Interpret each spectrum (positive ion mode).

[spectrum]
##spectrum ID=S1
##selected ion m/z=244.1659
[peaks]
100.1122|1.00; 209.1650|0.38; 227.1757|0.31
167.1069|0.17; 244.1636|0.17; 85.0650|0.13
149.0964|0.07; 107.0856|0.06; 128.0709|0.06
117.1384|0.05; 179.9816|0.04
Small ions: 167.1069 C10H15O2+, 149.0964 C10H13O+, 128.0709 C6H10NO2+, 117.1384 C6H17N2+, 107.0856 C8H11+, 100.1122 C6H14N+, 85.0650 C5H9O+. Formula: undetermined. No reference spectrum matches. Observed at 43 s.

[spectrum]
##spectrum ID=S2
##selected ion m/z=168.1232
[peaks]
89.0598|1.00 <C4H9O2+ loss of C2H9NO2>; 151.0966|0.53 <C6H15O4+ loss of NH3>; 133.0860|0.12 <C6H13O3+ loss of H2O + NH3>
107.0704|0.05 <C4H11O3+ loss of C2H7NO>
[M+NH4]+ of C6H14O4, probably Triethylene glycol, OCCOCCOCCO. Likely class: Organooxygen compounds. Observed at 62 s.
Possible structures for C6H14O4 [M+NH4]+ (probability): 81% Triethylene glycol, OCCOCCOCCO; 19% none of these

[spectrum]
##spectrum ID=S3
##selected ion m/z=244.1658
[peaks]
100.1121|1.00 <C6H14N+>; 209.1651|0.35; 227.1756|0.26
117.1387|0.06 <C6H17N2+>; 128.0706|0.05 <C6H10NO2+>
Best ion formula, uncertain: C11H22N3O3+. This scan alone may not settle the call. Observed at 64 s.

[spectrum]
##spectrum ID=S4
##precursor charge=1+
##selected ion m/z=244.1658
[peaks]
244.1665|1.00 <C11H22N3O3+ precursor>; 167.1068|0.87 <C10H15O2+ loss of CH7N3O>; 85.0649|0.70 <C5H9O+>
107.0855|0.25 <C8H11+>; 149.0961|0.21 <C10H13O+ loss of CH9N3O2>; 109.0649|0.17 <C7H9O+>
121.1012|0.15 <C9H13+>; 125.0962|0.12 <C8H13O+>; 131.0855|0.09 <C10H11+>
226.1564|0.08; 185.1176|0.08 <C10H17O3+ loss of CH5N3>; 139.1121|0.07 <C9H15O+>
81.0702|0.07 <C6H9+>; 183.9624|0.06; 95.0859|0.05 <C7H11+>
93.0701|0.04 <C7H9+>; 123.0806|0.04 <C8H11O+>; 79.0547|0.04 <C6H7+>
97.1013|0.04 <C7H13+>
Best ion formula, uncertain: C11H22N3O3+. Observed at 85 s.

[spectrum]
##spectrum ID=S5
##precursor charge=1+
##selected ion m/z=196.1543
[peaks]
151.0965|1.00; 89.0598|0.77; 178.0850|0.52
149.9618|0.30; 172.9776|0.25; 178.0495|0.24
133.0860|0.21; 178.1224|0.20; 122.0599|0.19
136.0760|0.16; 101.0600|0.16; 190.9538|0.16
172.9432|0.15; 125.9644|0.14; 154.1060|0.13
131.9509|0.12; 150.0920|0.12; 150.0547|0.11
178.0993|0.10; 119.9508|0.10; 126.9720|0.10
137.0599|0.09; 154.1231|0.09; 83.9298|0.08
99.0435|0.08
Best ion formula, uncertain: C8H22NO4+. This scan alone may not settle the call. Observed at 65 s.

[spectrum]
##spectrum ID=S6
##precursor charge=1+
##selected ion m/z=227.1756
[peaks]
100.1121|1.00 <C6H14N+>; 227.1755|0.53 <C12H23N2O2+ precursor>; 209.1649|0.31 <C12H21N2O+ loss of H2O>
83.0856|0.04 <C6H11+>
[M+H]+ of C12H22N2O2; best candidate, uncertain: 1,8-diazacyclotetradecane-2,7-dione, O=C1CCCCC(=O)NCCCCCCN1. Observed at 49 s.
Possible structures for C12H22N2O2 [M+H]+ (probability): 65% 1,8-diazacyclotetradecane-2,7-dione, O=C1CCCCC(=O)NCCCCCCN1; 35% none of these

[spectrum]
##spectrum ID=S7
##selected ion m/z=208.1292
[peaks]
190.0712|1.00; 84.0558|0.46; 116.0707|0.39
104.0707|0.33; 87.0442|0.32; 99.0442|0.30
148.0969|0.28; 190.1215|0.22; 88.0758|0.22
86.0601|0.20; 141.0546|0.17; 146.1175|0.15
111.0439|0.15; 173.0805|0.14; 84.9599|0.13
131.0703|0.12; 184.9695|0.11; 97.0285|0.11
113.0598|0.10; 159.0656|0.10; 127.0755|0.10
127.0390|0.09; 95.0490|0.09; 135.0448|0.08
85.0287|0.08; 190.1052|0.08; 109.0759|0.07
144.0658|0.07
Small ions: 148.0969 C6H14NO3+, 146.1175 C7H16NO2+, 131.0703 C6H11O3+, 127.0755 C7H11O2+, 116.0707 C5H10NO2+, 113.0598 C6H9O2+, 104.0707 C4H10NO2+, 99.0442 C5H7O2+, 88.0758 C4H10NO+, 87.0442 C4H7O2+, 86.0601 C4H8NO+, 85.0287 C4H5O2+. Formula: undetermined. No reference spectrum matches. Observed at 52 s.

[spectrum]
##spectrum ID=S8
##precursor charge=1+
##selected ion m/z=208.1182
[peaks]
84.0558|1.00; 104.0707|0.74 <C4H10NO2+>; 116.0708|0.63 <C5H10NO2+ loss of C3H8O3>
87.0442|0.63 <C4H7O2+>; 148.0969|0.56 <C6H14NO3+ loss of C2H4O2>; 190.1200|0.55
208.1171|0.47 <C8H18NO5+ precursor>; 99.0442|0.45 <C5H7O2+>; 190.0717|0.39
88.0759|0.39 <C4H10NO+>; 146.1176|0.37 <C7H16NO2+ loss of CH2O3>; 131.0706|0.35 <C6H11O3+ loss of C2H7NO2>
173.0813|0.23 <C8H13O4+ loss of H2O + NH3>; 149.0601|0.19; 144.0658|0.18 <C6H10NO3+ loss of C2H8O2>
141.0546|0.16 <C7H9O3+ loss of CH9NO2>; 113.0597|0.15 <C6H9O2+ loss of C2H9NO3>; 142.0860|0.15 <C7H12NO2+ loss of CH6O3>
150.1121|0.14 <C6H16NO3+ loss of C2H2O2>; 109.0761|0.14; 84.9599|0.14
184.9696|0.14; 159.0651|0.14 <C7H11O4+ loss of CH7NO>; 95.0492|0.13 <C6H7O+>
127.0754|0.13 <C7H11O2+ loss of CH7NO3>; 97.0285|0.13 <C5H5O2+>; 81.0336|0.13 <C5H5O+>
127.0389|0.12 <C6H7O3+ loss of C2H11NO2>
Composition C8H18NO5+; not identified further. Observed at 52 s.

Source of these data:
Source given for the study: environmental samples
Mass spectrometer: Q Exactive
Setting: coral reef
Material: reef water dissolved organic matter
Dataset: Moorea2021 Diel PearlJam Recharge
